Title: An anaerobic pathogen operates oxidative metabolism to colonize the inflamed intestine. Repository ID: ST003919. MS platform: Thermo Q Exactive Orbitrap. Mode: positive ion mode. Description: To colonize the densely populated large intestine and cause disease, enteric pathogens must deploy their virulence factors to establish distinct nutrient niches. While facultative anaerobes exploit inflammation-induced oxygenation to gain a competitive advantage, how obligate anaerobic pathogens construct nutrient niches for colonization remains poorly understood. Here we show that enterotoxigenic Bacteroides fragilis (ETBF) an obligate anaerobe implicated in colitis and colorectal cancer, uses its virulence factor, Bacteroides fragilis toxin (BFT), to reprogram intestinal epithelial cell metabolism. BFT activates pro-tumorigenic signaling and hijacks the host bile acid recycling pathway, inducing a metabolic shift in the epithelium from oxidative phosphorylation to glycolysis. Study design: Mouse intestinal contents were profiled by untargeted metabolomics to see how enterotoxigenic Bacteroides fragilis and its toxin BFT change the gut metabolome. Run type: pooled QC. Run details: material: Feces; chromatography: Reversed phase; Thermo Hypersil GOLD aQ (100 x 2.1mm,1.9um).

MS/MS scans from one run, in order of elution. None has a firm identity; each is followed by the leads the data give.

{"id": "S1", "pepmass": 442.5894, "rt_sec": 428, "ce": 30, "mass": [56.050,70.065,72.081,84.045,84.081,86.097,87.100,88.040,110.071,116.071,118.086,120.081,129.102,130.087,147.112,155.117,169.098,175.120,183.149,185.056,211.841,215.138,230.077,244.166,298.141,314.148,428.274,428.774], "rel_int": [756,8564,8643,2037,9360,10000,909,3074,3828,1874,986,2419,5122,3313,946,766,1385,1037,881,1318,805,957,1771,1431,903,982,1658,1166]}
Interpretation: Low-mass fragments fit 169.098 C8H13N2O2+, 147.112 C6H15N2O2+, 130.087 C6H12NO2+, 129.102 C6H13N2O+, 120.081 C8H10N+, 118.086 C5H12NO2+, 116.071 C5H10NO2+, 110.071 C5H8N3+, 88.040 C3H6NO2+, 86.097 C5H12N+, 84.081 C5H10N+, 84.045 C4H6NO+, 72.081 C4H10N+, 70.065 C4H8N+, 56.050 C3H6N+. The spectrum may be mixed.

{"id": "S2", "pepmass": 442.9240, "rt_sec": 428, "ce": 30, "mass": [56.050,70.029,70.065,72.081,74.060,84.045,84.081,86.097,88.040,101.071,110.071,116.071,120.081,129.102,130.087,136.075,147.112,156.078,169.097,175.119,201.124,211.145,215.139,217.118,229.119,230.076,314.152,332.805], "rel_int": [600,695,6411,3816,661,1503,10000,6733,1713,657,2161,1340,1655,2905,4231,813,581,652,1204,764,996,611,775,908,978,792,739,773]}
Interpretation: Low-mass fragments fit 169.097 C8H13N2O2+, 130.087 C6H12NO2+, 129.102 C6H13N2O+, 120.081 C8H10N+, 116.071 C5H10NO2+, 110.071 C5H8N3+, 101.071 C4H9N2O+, 88.040 C3H6NO2+, 86.097 C5H12N+, 84.081 C5H10N+, 84.045 C4H6NO+, 74.060 C3H8NO+, 72.081 C4H10N+, 70.065 C4H8N+, 70.029 C3H4NO+, 56.050 C3H6N+. The spectrum may be mixed.

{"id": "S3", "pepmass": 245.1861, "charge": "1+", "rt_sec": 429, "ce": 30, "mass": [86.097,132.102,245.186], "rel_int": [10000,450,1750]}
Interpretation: [M+H]+ of C12H24N2O3; a weak lead is Leucylleucine, CC(C)CC(N)C(=O)NC(CC(C)C)C(=O)O or something close to it. Likely class: Carboxylic acids and derivatives.
Candidates for C12H24N2O3 [M+H]+, with the chance of each: Leucylleucine, CC(C)CC(N)C(=O)NC(CC(C)C)C(=O)O (27%) | H-Leu-Ile-OH, CCC(C)C(NC(=O)C(N)CC(C)C)C(=O)O (7%) | H-Ile-Leu-OH, CCC(C)C(N)C(=O)NC(CC(C)C)C(=O)O (4%) | something else (62%)
Annotated peaks: m/z 245.186 C12H25N2O3+ precursor | m/z 132.102 C6H14NO2+ | m/z 86.097 C5H12N+

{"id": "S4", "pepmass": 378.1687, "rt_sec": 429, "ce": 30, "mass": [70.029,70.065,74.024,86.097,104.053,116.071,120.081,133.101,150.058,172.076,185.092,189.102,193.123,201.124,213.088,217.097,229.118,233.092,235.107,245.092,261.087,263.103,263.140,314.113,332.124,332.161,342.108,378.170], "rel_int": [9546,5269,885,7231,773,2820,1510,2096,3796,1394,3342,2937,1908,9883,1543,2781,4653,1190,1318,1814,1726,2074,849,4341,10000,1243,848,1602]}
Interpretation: Low-mass fragments fit 133.101 C10H13+, 120.081 C8H10N+, 116.071 C5H10NO2+, 86.097 C5H12N+, 74.024 C2H4NO2+, 70.065 C4H8N+, 70.029 C3H4NO+. The spectrum may be mixed.

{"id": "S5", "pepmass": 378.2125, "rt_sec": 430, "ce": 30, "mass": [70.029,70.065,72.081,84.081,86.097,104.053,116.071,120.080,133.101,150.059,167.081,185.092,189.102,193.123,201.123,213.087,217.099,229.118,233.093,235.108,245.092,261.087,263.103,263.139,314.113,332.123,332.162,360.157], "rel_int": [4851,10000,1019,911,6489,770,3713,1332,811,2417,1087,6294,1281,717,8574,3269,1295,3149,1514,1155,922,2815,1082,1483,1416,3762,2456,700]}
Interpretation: Low-mass fragments fit 167.081 C8H11N2O2+, 133.101 C10H13+, 120.080 C8H10N+, 116.071 C5H10NO2+, 86.097 C5H12N+, 84.081 C5H10N+, 72.081 C4H10N+, 70.065 C4H8N+, 70.029 C3H4NO+. The spectrum may be mixed.

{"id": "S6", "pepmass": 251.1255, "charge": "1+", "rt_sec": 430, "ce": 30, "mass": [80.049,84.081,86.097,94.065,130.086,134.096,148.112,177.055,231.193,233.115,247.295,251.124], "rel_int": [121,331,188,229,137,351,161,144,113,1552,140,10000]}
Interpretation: Losses from the precursor: H2O to 233.115. Low-mass fragments fit 130.086 C6H12NO2+, 94.065 C6H8N+, 86.097 C5H12N+, 84.081 C5H10N+, 80.049 C5H6N+.

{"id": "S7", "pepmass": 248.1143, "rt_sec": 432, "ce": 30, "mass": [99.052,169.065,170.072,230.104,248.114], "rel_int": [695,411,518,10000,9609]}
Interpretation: Tentative composition C11H14N5O2+.
Annotated peaks: m/z 248.114 C11H14N5O2+ precursor | m/z 230.104 C11H12N5O+ | m/z 170.072 C10H8N3+

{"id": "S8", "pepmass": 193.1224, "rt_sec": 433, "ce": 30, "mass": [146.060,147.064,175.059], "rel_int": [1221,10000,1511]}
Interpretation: Ion formula C12H17O2+; adduct and structure open. Possibly formed in the source. Some main peaks are unassigned, so the spectrum may be mixed. The spectrum may be mixed.

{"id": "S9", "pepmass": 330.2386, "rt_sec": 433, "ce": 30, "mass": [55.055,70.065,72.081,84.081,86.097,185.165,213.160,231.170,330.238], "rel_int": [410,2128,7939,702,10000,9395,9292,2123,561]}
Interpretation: C16H32N3O4+; most likely C16H31N3O4 as [M+H]+. No structure assigned.
Candidates for C16H31N3O4 [M+H]+, with the chance of each: Leu-Val-Val, CC(C)CC(N)C(=O)NC(C(=O)NC(C(=O)O)C(C)C)C(C)C (11%) | Ile-Val-Val, CCC(C)C(N)C(=O)NC(C(=O)NC(C(=O)O)C(C)C)C(C)C (5%) | Val-Ile-Val, CCC(C)C(NC(=O)C(N)C(C)C)C(=O)NC(C(=O)O)C(C)C (5%) | Val-Leu-Val, CC(C)CC(NC(=O)C(N)C(C)C)C(=O)NC(C(=O)O)C(C)C (3%) | something else (76%)
Annotated peaks: m/z 330.238 C16H32N3O4+ precursor | m/z 231.170 C11H23N2O3+ | m/z 213.160 C11H21N2O2+ | m/z 185.165 C10H21N2O+ | m/z 86.097 C5H12N+ | m/z 84.081 C5H10N+ | m/z 72.081 C4H10N+ | m/z 70.065 C4H8N+ | m/z 55.055 C4H7+

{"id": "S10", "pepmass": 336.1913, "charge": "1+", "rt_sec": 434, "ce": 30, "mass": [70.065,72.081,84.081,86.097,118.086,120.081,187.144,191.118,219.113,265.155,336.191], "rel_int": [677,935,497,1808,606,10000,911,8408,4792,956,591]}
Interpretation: [M+H]+ of C17H25N3O4; a weak lead is Ala-Phe-Val, CC(N)C(=O)NC(Cc1ccccc1)C(=O)NC(C(=O)O)C(C)C or something close to it.
Annotated peaks: m/z 336.191 C17H26N3O4+ precursor | m/z 265.155 C14H21N2O3+ | m/z 219.113 C12H15N2O2+ | m/z 191.118 C11H15N2O+ | m/z 187.144 C9H19N2O2+ | m/z 120.081 C8H10N+ | m/z 118.086 C5H12NO2+ | m/z 86.097 C5H12N+ | m/z 84.081 C5H10N+ | m/z 72.081 C4H10N+ | m/z 70.065 C4H8N+

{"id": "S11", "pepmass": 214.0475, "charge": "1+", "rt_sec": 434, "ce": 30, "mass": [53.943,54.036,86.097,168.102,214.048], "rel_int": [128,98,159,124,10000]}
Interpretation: Ion formula C10H9NNaO3+; adduct and structure open. This ion alone may not settle the call.

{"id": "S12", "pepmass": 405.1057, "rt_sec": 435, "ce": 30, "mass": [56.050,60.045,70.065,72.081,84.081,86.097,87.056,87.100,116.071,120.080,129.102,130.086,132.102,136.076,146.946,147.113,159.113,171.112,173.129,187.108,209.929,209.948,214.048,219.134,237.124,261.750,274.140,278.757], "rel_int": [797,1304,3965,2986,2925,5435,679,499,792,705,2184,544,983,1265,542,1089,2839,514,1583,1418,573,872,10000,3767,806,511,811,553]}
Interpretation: Tentative composition C20H18N2NaO6+.
Annotated peaks: m/z 214.048 C10H9NNaO3+ | m/z 136.076 C8H10NO+ | m/z 130.086 C6H12NO2+ | m/z 120.080 C8H10N+ | m/z 116.071 C5H10NO2+ | m/z 87.056 C3H7N2O+ | m/z 84.081 C5H10N+ | m/z 72.081 C4H10N+ | m/z 70.065 C4H8N+ | m/z 60.045 C2H6NO+ | m/z 56.050 C3H6N+

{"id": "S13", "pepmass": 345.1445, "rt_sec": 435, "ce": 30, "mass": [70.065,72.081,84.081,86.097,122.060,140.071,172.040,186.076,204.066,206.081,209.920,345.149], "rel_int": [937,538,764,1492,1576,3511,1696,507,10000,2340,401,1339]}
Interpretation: [M+H]+ of C18H20N2O5; a weak lead is Tyr-Tyr, NC(Cc1ccc(O)cc1)C(=O)NC(Cc1ccc(O)cc1)C(=O)O or something close to it. This spectrum alone may not be enough to confirm it.
Candidates for C18H20N2O5 [M+H]+, with the chance of each: Tyr-Tyr, NC(Cc1ccc(O)cc1)C(=O)NC(Cc1ccc(O)cc1)C(=O)O (55%) | something else (45%)
Annotated peaks: m/z 345.149 C18H21N2O5+ precursor | m/z 206.081 C11H12NO3+ | m/z 204.066 C11H10NO3+ | m/z 186.076 C8H12NO4+ | m/z 172.040 C10H6NO2+ | m/z 140.071 C7H10NO2+ | m/z 122.060 C7H8NO+ | m/z 86.097 C5H12N+ | m/z 84.081 C5H10N+ | m/z 72.081 C4H10N+ | m/z 70.065 C4H8N+

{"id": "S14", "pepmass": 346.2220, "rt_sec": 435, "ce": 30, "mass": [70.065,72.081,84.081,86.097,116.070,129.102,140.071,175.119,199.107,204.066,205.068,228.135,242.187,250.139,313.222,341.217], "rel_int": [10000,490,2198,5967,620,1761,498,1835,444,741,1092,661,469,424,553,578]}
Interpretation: Formula candidates: C17H32NO6+ (score 0.61, explains 48%). Low-mass fragments fit 116.070 C5H10NO2+, 86.097 C5H12N+, 84.081 C5H10N+, 70.065 C4H8N+. The spectrum may be mixed.

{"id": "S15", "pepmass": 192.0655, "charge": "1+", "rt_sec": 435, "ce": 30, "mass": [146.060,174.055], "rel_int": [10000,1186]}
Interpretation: [M+H]+ of C10H9NO3; best candidate, uncertain: (2-oxo-2,3-dihydro-1H-indol-3-yl)acetic acid, O=C(O)CC1C(O)=Nc2ccccc21. Likely class: Indoles and derivatives.
Candidates for C10H9NO3 [M+H]+, with the chance of each: (2-oxo-2,3-dihydro-1H-indol-3-yl)acetic acid, O=C(O)CC1C(O)=Nc2ccccc21 (52%) | 5-hydroxyindole-3-acetic acid, O=C(O)Cc1c[nH]c2ccc(O)cc12 (3%) | something else (45%)
Annotated peaks: m/z 174.055 C10H8NO2+ | m/z 146.060 C9H8NO+

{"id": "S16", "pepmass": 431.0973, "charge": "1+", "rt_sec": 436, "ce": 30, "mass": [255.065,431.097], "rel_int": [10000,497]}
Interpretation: C21H19O10+; most likely C21H18O10 as [M+H]+. No structure assigned.
Annotated peaks: m/z 431.097 C21H19O10+ precursor | m/z 255.065 C15H11O4+

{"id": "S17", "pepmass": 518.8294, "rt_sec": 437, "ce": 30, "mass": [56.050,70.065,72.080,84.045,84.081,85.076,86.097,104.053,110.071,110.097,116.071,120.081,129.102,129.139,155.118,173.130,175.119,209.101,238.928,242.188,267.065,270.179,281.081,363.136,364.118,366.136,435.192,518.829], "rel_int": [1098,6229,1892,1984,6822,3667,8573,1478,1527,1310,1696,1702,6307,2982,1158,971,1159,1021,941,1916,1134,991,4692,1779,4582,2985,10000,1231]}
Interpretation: Low-mass fragments fit 155.118 C8H15N2O+, 129.139 C7H17N2+, 129.102 C6H13N2O+, 120.081 C8H10N+, 116.071 C5H10NO2+, 110.097 C7H12N+, 110.071 C5H8N3+, 86.097 C5H12N+, 85.076 C4H9N2+, 84.081 C5H10N+, 84.045 C4H6NO+, 72.080 C4H10N+, 70.065 C4H8N+, 56.050 C3H6N+. The spectrum may be mixed.

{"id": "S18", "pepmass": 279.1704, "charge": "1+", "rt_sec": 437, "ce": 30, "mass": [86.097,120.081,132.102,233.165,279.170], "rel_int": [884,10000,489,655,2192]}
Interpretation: [M+H]+ of C15H22N2O3; a weak lead is H-Phe-Leu-OH, CC(C)CC(NC(=O)C(N)Cc1ccccc1)C(=O)O or something close to it. Likely class: Carboxylic acids and derivatives.
Annotated peaks: m/z 279.170 C15H23N2O3+ precursor | m/z 233.165 C14H21N2O+ | m/z 132.102 C6H14NO2+ | m/z 120.081 C8H10N+ | m/z 86.097 C5H12N+

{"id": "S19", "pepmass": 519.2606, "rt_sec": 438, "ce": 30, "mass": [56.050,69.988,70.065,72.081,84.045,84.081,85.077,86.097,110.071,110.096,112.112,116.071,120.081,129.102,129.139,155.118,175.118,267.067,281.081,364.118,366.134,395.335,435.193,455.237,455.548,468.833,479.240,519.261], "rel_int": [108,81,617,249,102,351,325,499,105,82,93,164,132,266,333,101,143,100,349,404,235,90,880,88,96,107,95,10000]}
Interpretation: Formula candidates: C29H35N4O5+ (score 0.20, explains 87%). Low-mass fragments fit 155.118 C8H15N2O+, 129.139 C7H17N2+, 129.102 C6H13N2O+, 120.081 C8H10N+, 116.071 C5H10NO2+, 112.112 C7H14N+, 110.096 C7H12N+, 110.071 C5H8N3+, 86.097 C5H12N+, 84.081 C5H10N+, 84.045 C4H6NO+, 72.081 C4H10N+, 70.065 C4H8N+, 56.050 C3H6N+.
